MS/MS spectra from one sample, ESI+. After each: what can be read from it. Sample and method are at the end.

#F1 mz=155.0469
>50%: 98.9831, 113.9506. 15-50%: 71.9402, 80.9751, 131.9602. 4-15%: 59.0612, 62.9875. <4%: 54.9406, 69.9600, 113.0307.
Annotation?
Reads as inorganic or metal-containing ion. Possibly formed in the source. Confidence 0.80. Observed at 1.1 min.

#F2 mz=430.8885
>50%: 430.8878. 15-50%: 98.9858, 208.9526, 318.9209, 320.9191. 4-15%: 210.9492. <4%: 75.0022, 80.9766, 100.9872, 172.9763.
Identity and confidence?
Reads as inorganic or metal-containing ion. Confidence 0.80. Observed at 0.8 min.

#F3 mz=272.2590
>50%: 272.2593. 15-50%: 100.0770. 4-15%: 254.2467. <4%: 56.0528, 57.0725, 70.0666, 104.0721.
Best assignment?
Best ion formula, uncertain: C16H34NO2+. This scan alone may not settle the call. Observed at 1.0 min.

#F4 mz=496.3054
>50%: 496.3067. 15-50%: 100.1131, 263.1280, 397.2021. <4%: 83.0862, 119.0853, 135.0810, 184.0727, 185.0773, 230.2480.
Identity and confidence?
Best ion formula, uncertain: C30H42NO5+. This ion alone may not settle the call. Confidence 0.56. Observed at 1.1 min.
Annotated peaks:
83.0862: C6H11+
100.1131: C6H14N+
119.0853: C9H11+
230.2480: C14H32NO+
263.1280: C15H19O4+
397.2021: C24H29O5+ (loss of C6H13N)
496.3067: C30H42NO5+ (precursor)

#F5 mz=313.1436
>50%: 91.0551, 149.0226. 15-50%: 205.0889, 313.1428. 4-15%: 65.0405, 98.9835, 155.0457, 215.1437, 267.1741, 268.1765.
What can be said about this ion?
Likely Benzyl butyl phthalate, CCCCOC(=O)c1ccccc1C(=O)OCc1ccccc1 or a close isomer (C19H20O4, [M+H]+). Class: Benzene and substituted derivatives. Confidence 0.89. Observed at 1.0 min.
Annotated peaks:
91.0551: C7H7+
149.0226: C8H5O3+ (loss of C11H16O)
215.1437: C15H19O+ (loss of C4H2O3)
313.1428: C19H21O4+ (precursor)
Ranked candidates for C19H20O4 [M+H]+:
Benzyl butyl phthalate, CCCCOC(=O)c1ccccc1C(=O)OCc1ccccc1 (0.89)
none of these (0.11)

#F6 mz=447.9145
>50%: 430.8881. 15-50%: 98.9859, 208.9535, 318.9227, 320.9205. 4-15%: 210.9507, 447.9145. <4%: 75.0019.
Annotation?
Best ion formula, uncertain: C9H19Cl6NO4P+. The selected precursor is its M+2 isotope peak. Observed at 0.8 min.

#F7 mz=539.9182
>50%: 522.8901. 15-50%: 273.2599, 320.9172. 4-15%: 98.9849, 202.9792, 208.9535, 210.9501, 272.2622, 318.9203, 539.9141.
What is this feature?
Reads as inorganic or metal-containing ion. Confidence 0.80. Observed at 1.1 min.

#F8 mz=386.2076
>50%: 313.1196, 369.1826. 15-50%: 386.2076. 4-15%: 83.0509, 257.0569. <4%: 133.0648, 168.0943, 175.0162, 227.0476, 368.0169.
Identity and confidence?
Best ion formula, uncertain: C19H33NO5P+. Confidence 0.57. Observed at 0.8 min.
Annotated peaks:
257.0569: C11H14O5P+ (loss of C8H19N)
313.1196: C15H22O5P+ (loss of C4H11N)
369.1826: C19H30O5P+ (loss of NH3)
386.2076: C19H33NO5P+ (precursor)

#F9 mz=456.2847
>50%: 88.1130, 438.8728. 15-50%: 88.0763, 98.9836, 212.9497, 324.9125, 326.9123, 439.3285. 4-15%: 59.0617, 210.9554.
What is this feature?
Low-mass fragments fit 88.1130 C5H14N+, 88.0763 C4H10NO+. Observed at 0.8 min.

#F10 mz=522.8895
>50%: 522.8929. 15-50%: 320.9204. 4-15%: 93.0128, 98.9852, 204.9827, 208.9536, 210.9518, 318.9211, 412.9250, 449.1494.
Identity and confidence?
Reads as inorganic or metal-containing ion. Confidence 0.80. Observed at 1.0 min.

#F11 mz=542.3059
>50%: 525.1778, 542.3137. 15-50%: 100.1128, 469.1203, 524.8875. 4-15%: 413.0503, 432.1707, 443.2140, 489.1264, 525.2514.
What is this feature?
Low-mass fragments fit 100.1128 C6H14N+. Observed at 0.8 min.

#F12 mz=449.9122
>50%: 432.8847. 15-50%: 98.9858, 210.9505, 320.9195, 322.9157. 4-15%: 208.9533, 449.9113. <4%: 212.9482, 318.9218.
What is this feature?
Reads as inorganic or metal-containing ion. Confidence 0.80. Observed at 0.8 min.

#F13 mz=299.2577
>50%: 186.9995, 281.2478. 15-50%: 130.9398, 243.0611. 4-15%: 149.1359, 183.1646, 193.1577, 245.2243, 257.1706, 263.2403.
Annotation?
Neutral losses: H2O to 281.2478. Observed at 1.0 min.

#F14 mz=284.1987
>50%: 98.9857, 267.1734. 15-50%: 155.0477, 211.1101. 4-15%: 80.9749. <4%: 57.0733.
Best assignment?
The ion is C12H31NO4P+. Class: Organic phosphoric acids and derivatives. Confidence 1.00. Observed at 1.1 min.
Annotated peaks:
155.0477: C4H12O4P+ (loss of C8H19N)
211.1101: C8H20O4P+ (loss of C4H11N)
267.1734: C12H28O4P+ (loss of NH3)

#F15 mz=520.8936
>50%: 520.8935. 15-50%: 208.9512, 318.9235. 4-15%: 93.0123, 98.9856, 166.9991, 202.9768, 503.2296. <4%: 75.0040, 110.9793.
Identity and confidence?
Reads as inorganic or metal-containing ion. Confidence 0.80. Observed at 1.0 min.

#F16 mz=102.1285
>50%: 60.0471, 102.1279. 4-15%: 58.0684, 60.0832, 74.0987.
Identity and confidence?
Best ion formula, uncertain: C6H16N+. Observed at 1.1 min.

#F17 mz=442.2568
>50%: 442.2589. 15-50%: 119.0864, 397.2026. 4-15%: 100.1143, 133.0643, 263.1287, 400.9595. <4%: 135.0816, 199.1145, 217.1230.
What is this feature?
Best ion formula, uncertain: C26H36NO5+. Confidence 0.56. Observed at 0.9 min.
Annotated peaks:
119.0864: C9H11+
133.0643: C9H9O+
135.0816: C9H11O+
217.1230: C14H17O2+
263.1287: C15H19O4+ (loss of C11H17NO)
397.2026: C24H29O5+ (loss of C2H7N)
442.2589: C26H36NO5+ (precursor)

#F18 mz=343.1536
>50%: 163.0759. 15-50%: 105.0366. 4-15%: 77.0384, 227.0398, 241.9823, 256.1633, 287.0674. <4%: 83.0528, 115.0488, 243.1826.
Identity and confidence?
Best ion formula, uncertain: C20H23O5+. This ion alone may not settle the call. Confidence 0.86. Observed at 0.9 min.
Annotated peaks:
77.0384: C6H5+
163.0759: C10H11O2+ (loss of C10H12O3)

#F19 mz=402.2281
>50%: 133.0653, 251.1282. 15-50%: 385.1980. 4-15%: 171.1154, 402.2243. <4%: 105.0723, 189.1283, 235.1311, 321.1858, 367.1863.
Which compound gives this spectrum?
Best ion formula, uncertain: C23H32NO5+. Confidence 0.67. Observed at 0.9 min.
Annotated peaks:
133.0653: C9H9O+
251.1282: C14H19O4+ (loss of C9H13NO)
402.2243: C23H32NO5+ (precursor)

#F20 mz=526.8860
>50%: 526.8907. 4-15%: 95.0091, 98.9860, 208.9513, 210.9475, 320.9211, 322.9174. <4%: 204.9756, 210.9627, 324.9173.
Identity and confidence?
Reads as inorganic or metal-containing ion. Confidence 0.80. Observed at 1.0 min.

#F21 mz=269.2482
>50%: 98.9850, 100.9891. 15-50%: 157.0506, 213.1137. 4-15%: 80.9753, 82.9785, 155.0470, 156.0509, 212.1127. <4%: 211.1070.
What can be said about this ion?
Best ion formula, uncertain: C17H33O2+. This scan alone may not settle the call. Much of the strong signal is not assigned to this ion. Observed at 1.1 min.

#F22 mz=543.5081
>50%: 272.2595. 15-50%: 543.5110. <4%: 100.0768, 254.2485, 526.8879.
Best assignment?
Best ion formula, uncertain: C32H67N2O4+. Confidence 0.67. Observed at 0.9 min.
Annotated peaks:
272.2595: C16H34NO2+
543.5110: C32H67N2O4+ (precursor)

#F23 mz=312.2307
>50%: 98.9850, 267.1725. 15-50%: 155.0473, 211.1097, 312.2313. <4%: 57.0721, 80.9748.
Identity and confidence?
C14H35NO4P+; most likely C14H31O4P as [M+NH4]+. No structure assigned. Class: Organic phosphoric acids and derivatives. Confidence 0.71. Observed at 1.0 min.
Annotated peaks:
98.9850: H4O4P+
155.0473: C4H12O4P+ (loss of C10H23N)
211.1097: C8H20O4P+ (loss of C6H15N)
267.1725: C12H28O4P+ (loss of C2H7N)
312.2313: C14H35NO4P+ (precursor)
Ranked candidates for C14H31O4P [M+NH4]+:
dibutyl hexyl phosphate, CCCCCCOP(=O)(OCCCC)OCCCC (0.11)
butyl ethyl octyl phosphate, CCCCCCCCOP(=O)(OCC)OCCCC (0.04)
none of these (0.85)

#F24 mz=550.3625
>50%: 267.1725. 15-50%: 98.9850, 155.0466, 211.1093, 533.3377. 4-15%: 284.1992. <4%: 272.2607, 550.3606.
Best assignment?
Best ion formula, uncertain: C24H58NO8P2+. This ion alone may not settle the call. Confidence 0.88. Observed at 1.1 min.
Annotated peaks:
98.9850: H4O4P+
155.0466: C4H12O4P+
211.1093: C8H20O4P+
267.1725: C12H28O4P+
533.3377: C24H55O8P2+ (loss of NH3)
550.3606: C24H58NO8P2+ (precursor)

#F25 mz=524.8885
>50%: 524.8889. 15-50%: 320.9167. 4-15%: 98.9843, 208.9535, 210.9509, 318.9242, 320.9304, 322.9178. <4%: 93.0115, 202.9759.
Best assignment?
Reads as inorganic or metal-containing ion. Confidence 0.80. Observed at 1.0 min.

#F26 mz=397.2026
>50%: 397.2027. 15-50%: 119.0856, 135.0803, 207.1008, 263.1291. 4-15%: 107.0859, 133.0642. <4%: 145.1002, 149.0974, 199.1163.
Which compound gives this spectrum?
Best ion formula, uncertain: C24H29O5+. Confidence 0.58. Observed at 1.0 min.
Annotated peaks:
107.0859: C8H11+
119.0856: C9H11+
133.0642: C9H9O+
135.0803: C9H11O+
145.1002: C11H13+
207.1008: C12H15O3+ (loss of C12H14O2)
263.1291: C15H19O4+ (loss of C9H10O)
397.2027: C24H29O5+ (precursor)
Ranked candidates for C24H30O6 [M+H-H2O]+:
Dimethyldibenzylidene sorbitol, Cc1ccc(C2OC3COC(c4ccc(C)c(C)c4)OC3C(C(O)CO)O2)cc1C (0.10)
Cc1cc(C)cc(C2OC3COC(c4cc(C)cc(C)c4)OC3C(C(O)CO)O2)c1 (0.03)
none of these (0.87)

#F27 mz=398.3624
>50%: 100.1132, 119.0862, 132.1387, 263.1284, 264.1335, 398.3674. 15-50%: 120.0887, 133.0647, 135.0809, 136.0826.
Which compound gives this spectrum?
Best ion formula, uncertain: C24H48NO3+. Observed at 1.0 min.

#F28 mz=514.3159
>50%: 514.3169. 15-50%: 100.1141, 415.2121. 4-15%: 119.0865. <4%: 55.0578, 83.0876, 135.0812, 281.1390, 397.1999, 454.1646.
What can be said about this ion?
Best ion formula, uncertain: C30H44NO6+. This scan alone may not settle the call. Confidence 0.72. Observed at 0.9 min.
Annotated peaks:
119.0865: C9H11+
135.0812: C9H11O+
281.1390: C15H21O5+
415.2121: C24H31O6+ (loss of C6H13N)
514.3169: C30H44NO6+ (precursor)

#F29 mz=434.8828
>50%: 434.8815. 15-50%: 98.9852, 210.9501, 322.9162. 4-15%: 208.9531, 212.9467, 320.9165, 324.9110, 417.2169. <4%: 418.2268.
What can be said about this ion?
Unknown. Observed at 0.8 min.

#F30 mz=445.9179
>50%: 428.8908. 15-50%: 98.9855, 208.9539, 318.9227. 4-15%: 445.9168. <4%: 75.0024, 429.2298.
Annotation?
[M+NH4]+ of C9H15Cl6O4P, probably Tris(1,3-dichloro-2-propyl) phosphate, O=P(OC(CCl)CCl)(OC(CCl)CCl)OC(CCl)CCl. Class: Organic phosphoric acids and derivatives. Confidence 0.74. Observed at 0.8 min.
Annotated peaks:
208.9539: C3H8Cl2O4P+
428.8908: C9H16Cl6O4P+ (loss of NH3)
445.9168: C9H19Cl6NO4P+ (precursor)
Ranked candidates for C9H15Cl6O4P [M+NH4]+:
Tris(1,3-dichloro-2-propyl) phosphate, O=P(OC(CCl)CCl)(OC(CCl)CCl)OC(CCl)CCl (0.74)
tris(2,3-dichloropropyl) phosphate, O=P(OCC(Cl)CCl)(OCC(Cl)CCl)OCC(Cl)CCl (0.07)
none of these (0.19)

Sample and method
Organism or sample type: Homo sapiens
Material: plasma
Clinical group: healthy control
Treatment: peak exercise
Method: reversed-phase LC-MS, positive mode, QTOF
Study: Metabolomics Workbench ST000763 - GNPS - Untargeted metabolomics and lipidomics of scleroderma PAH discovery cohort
